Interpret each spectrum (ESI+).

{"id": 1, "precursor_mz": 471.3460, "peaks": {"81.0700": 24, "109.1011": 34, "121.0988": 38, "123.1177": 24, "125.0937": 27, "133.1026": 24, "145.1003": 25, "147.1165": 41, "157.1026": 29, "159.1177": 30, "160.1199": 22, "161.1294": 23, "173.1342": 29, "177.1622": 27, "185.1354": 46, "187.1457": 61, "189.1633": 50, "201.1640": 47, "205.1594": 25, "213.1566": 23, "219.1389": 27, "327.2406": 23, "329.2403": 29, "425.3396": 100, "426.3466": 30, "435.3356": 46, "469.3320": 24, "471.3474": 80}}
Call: Ion formula C30H47O4+; adduct and structure open. Observed at 8.7 min.

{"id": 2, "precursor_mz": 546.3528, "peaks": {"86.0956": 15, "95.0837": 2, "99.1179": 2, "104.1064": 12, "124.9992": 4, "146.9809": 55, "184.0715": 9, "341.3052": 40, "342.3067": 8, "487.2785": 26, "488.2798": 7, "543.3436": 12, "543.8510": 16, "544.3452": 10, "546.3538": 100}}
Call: Likely the lipid LPC 18:0 (C26H54NO7P, [M+Na]+). Observed at 8.6 min.

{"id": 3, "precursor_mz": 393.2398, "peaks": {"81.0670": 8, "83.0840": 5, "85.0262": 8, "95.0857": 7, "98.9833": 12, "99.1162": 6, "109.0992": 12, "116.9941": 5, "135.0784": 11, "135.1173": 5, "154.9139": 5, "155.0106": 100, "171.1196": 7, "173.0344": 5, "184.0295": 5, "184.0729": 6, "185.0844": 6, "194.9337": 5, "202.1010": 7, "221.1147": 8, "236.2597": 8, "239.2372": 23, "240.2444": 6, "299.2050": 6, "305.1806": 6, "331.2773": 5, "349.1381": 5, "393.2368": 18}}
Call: Ion formula probably C19H38O6P+. Observed at 8.6 min.
Chance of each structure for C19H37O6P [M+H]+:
  CPA(16:0/0:0), CCCCCCCCCCCCCCCC(=O)OCC1COP(=O)(O)O1 (0.30)
  something else (0.70)

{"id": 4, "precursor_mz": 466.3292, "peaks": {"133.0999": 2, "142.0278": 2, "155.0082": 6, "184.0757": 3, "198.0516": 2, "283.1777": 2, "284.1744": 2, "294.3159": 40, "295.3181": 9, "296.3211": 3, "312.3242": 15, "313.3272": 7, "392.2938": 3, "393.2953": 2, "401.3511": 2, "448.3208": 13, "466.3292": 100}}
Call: Ion formula C23H49NO6P+; adduct and structure open. A better scan would help confirm this. Observed at 8.8 min.

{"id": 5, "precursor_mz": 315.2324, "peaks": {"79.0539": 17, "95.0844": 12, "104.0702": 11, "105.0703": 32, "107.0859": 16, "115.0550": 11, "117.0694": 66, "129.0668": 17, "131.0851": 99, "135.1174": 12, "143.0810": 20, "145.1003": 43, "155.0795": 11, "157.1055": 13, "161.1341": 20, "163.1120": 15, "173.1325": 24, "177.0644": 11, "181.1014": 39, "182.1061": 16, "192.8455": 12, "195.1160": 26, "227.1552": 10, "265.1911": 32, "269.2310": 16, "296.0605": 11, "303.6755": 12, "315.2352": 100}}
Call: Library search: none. No formula scored well. Fragments with one fitting formula: 173.1325 C13H17+, 145.1003 C11H13+, 131.0851 C10H11+, 117.0694 C9H9+, 79.0539 C6H7+. Observed at 8.9 min.

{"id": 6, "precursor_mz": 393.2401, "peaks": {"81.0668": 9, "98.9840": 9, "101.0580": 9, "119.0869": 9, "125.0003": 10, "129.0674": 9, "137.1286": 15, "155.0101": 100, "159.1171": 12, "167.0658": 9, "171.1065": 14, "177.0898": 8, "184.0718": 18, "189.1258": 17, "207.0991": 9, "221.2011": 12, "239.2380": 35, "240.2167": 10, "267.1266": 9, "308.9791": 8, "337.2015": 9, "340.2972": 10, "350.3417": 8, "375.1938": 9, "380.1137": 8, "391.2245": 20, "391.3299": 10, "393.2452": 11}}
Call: Ion formula probably C19H38O6P+. Observed at 8.6 min.

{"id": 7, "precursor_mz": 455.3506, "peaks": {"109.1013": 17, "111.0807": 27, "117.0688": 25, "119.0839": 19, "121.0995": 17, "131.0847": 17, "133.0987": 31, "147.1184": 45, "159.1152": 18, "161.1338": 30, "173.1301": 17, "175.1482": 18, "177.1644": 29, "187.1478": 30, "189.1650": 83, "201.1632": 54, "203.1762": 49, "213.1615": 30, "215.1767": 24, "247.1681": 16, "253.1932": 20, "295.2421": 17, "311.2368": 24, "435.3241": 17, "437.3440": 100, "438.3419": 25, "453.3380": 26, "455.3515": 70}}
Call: Ion formula probably C30H47O3+. Observed at 8.9 min.

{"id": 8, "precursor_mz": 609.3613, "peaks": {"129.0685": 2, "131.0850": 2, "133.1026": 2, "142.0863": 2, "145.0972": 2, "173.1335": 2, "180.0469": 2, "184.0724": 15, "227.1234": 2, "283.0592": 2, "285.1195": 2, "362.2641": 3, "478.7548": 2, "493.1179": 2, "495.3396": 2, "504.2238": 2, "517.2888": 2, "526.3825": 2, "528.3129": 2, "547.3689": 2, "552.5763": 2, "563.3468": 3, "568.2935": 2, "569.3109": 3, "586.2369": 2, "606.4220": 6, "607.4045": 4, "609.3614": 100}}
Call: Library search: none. No formula scored well. Fragments with one fitting formula: 145.0972 C6H13N2O2+, 142.0863 C7H12NO2+, 131.0850 C10H11+. Observed at 8.8 min.

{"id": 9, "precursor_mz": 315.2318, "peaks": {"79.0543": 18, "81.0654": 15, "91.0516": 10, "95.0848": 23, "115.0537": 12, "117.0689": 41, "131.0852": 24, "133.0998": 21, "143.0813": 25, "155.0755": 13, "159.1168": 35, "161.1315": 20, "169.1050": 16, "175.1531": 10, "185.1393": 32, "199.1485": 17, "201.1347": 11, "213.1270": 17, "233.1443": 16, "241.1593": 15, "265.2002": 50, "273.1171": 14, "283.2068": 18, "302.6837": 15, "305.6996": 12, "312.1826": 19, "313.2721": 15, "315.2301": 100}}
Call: Ion formula C21H31O2+; adduct and structure open. Observed at 8.7 min.

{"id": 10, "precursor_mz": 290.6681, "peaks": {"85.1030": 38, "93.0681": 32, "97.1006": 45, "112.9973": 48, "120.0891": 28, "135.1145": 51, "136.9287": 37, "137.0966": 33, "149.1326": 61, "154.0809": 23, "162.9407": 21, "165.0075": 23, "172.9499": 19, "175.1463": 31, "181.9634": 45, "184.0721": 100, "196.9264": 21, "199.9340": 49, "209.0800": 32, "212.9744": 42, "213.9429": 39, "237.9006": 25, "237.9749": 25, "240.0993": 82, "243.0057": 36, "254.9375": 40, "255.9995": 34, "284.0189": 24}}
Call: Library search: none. No formula scored well. Observed at 8.7 min.

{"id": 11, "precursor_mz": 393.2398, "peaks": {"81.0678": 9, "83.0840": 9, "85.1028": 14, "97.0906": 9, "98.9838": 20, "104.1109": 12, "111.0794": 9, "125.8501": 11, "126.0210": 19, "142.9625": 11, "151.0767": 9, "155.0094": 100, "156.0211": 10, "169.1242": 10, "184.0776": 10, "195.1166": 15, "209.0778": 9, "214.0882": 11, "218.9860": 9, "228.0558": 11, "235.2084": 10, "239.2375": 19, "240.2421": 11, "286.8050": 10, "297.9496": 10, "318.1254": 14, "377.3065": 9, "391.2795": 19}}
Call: Ion formula probably C19H38O6P+. Observed at 8.6 min.

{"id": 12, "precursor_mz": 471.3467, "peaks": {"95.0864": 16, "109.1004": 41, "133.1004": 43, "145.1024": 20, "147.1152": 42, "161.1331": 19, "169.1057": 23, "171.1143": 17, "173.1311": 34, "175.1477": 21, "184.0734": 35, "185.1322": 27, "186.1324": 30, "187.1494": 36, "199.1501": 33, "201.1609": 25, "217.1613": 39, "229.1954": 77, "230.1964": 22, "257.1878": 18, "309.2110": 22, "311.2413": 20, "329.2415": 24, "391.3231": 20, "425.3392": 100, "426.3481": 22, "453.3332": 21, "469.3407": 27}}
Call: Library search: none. No formula scored well. Losses from the precursor: CH2O2 to 425.3392. Fragments with one fitting formula: 133.1004 C10H13+, 109.1004 C8H13+. Observed at 8.6 min.

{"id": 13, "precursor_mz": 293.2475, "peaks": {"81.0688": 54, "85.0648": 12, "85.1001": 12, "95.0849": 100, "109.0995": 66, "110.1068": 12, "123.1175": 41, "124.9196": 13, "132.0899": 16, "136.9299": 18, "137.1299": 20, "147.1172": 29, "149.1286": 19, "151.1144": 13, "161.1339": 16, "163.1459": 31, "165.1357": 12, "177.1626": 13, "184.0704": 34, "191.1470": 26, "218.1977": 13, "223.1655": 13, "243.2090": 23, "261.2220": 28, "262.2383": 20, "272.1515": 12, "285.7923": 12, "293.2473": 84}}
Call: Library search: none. No formula scored well. Fragments with one fitting formula: 95.0849 C7H11+, 85.0648 C5H9O+. Observed at 8.9 min.

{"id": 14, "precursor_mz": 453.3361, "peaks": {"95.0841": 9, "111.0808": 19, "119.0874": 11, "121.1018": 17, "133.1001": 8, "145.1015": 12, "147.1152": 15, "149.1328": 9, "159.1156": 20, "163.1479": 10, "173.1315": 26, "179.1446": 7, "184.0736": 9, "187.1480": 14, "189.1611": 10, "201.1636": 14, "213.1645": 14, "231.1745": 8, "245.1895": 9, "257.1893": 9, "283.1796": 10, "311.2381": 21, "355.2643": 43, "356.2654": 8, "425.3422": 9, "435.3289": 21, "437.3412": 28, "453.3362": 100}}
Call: Ion formula C30H45O3+; adduct and structure open. Observed at 8.8 min.

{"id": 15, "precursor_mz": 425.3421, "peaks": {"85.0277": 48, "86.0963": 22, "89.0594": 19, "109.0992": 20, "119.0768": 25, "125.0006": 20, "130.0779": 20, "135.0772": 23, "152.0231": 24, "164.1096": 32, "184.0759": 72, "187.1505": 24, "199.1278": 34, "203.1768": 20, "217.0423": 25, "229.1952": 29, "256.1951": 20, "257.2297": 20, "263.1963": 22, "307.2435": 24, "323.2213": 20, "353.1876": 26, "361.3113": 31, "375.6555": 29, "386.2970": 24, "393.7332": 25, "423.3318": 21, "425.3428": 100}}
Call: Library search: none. No formula scored well. Fragments with one fitting formula: 89.0594 C4H9O2+, 86.0963 C5H12N+, 85.0277 C4H5O2+. Observed at 8.7 min.

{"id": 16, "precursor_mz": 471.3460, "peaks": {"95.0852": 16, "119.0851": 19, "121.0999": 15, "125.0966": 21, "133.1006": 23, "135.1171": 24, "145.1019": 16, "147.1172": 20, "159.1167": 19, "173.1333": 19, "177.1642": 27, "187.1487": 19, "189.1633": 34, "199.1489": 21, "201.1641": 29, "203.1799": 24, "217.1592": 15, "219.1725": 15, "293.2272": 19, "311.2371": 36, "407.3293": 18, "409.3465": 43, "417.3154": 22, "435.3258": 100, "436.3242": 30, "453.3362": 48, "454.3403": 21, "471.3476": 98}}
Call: Fragment formulas: 453.3362 C30H45O3+, 435.3258 C30H43O2+. Likely formula C30H46O4 ([M+H]+, ion C30H47O4+). Observed at 8.8 min.

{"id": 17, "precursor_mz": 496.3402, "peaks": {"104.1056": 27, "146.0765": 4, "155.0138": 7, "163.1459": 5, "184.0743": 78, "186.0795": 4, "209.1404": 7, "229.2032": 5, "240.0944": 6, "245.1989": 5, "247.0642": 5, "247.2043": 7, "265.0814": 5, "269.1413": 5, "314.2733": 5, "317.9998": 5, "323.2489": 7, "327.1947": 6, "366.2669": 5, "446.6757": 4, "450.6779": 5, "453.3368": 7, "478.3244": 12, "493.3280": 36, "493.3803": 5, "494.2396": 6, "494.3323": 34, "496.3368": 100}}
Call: Fragment formulas: 247.2043 C17H27O+, 184.0743 C12H10NO+. Ion formula C24H51NO7P+; adduct and structure open. Observed at 8.8 min.

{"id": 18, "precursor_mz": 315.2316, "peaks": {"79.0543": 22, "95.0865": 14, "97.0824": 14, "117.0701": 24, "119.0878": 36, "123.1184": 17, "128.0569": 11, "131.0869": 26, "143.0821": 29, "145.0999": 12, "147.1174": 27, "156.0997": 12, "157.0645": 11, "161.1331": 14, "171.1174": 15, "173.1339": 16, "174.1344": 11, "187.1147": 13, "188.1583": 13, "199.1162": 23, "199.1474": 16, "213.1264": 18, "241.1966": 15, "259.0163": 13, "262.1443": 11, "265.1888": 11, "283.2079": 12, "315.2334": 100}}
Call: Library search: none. No formula scored well. Fragments with one fitting formula: 117.0701 C9H9+, 79.0543 C6H7+. Observed at 8.7 min.

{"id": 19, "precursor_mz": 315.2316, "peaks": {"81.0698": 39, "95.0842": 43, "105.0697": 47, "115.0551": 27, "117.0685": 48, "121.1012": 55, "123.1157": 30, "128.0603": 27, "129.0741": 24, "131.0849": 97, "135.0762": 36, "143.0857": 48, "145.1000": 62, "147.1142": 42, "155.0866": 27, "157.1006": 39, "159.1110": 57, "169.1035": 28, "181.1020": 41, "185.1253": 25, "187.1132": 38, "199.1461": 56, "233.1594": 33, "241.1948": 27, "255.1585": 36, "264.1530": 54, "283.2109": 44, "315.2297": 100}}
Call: Peaks explained: 145.1000 C11H13+, 143.0857 C11H11+, 131.0849 C10H11+, 121.1012 C9H13+. Ion formula C21H31O2+; adduct and structure open. Much of the strong signal is not assigned to this ion. Observed at 8.8 min.

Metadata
Source: Homo sapiens
Instrument: maXis 4G
Preparation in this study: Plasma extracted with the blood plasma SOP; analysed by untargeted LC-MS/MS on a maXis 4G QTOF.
Material: blood plasma
Clinical group: healthy
Study: Nobel twin study blood plasma
Repository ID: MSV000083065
